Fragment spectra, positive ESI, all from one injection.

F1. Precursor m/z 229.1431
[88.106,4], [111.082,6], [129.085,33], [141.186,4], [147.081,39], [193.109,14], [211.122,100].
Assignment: Tentative composition C12H21O4+. A better scan would help confirm this. Much of the strong signal is not assigned to this ion. Observed at 0.3 min.

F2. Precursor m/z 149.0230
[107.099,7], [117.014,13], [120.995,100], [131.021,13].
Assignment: Tentative composition C8H5O3+. A better scan would help confirm this. Much of the strong signal is not assigned to this ion. Observed at 0.3 min.

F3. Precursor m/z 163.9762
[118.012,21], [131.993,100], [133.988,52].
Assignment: Likely inorganic or metal-containing ion. A better scan would help confirm this. (p = 0.75). Observed at 0.3 min.

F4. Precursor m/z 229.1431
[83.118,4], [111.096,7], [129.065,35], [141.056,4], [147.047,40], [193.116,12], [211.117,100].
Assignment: Tentative composition C12H21O4+. A better scan would help confirm this. Much of the strong signal is not assigned to this ion. Observed at 0.3 min.

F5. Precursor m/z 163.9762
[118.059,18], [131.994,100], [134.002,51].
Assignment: Likely inorganic or metal-containing ion. A better scan would help confirm this. (p = 0.72). Observed at 0.4 min.

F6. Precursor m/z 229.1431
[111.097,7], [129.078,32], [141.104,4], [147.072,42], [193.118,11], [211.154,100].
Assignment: Tentative composition C12H21O4+. A better scan would help confirm this. Much of the strong signal is not assigned to this ion. Observed at 0.4 min.

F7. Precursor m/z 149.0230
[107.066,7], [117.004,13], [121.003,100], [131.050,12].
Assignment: Tentative composition C8H5O3+. A better scan would help confirm this. Much of the strong signal is not assigned to this ion. Observed at 0.4 min.

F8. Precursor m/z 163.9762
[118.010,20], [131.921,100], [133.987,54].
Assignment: Likely inorganic or metal-containing ion. A better scan would help confirm this. (p = 0.77). Observed at 0.4 min.

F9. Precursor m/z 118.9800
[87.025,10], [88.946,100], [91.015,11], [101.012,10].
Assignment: Likely inorganic or metal-containing ion. A better scan would help confirm this. (p = 0.78). Observed at 0.4 min.

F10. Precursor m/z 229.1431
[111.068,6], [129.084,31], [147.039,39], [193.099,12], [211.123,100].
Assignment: Tentative composition C12H21O4+. A better scan would help confirm this. Much of the strong signal is not assigned to this ion. Observed at 0.4 min.

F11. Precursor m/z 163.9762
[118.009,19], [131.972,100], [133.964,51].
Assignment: Likely inorganic or metal-containing ion. A better scan would help confirm this. (p = 0.73). Observed at 0.4 min.

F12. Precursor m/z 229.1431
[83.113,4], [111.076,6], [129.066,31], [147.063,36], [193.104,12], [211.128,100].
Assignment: Tentative composition C12H21O4+. A better scan would help confirm this. Much of the strong signal is not assigned to this ion. Observed at 0.4 min.

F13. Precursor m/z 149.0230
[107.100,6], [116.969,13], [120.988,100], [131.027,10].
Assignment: Tentative composition C8H5O3+. A better scan would help confirm this. Much of the strong signal is not assigned to this ion. Observed at 0.4 min.

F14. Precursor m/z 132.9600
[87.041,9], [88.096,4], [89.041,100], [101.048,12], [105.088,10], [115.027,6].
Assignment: Likely inorganic or metal-containing ion. A better scan would help confirm this. (p = 0.78). Observed at 0.4 min.

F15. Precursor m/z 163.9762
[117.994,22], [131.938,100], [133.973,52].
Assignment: Likely inorganic or metal-containing ion. A better scan would help confirm this. (p = 0.74). Observed at 0.4 min.

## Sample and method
Organism or sample type: Homo sapiens
MS platform: LTQ Orbitrap Velos (Thermo Scientific)
Preparation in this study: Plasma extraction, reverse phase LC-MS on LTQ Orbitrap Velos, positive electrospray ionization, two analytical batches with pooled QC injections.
This injection: material: maternal plasma
Dataset: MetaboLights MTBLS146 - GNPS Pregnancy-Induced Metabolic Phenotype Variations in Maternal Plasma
Tags: Homo sapiens
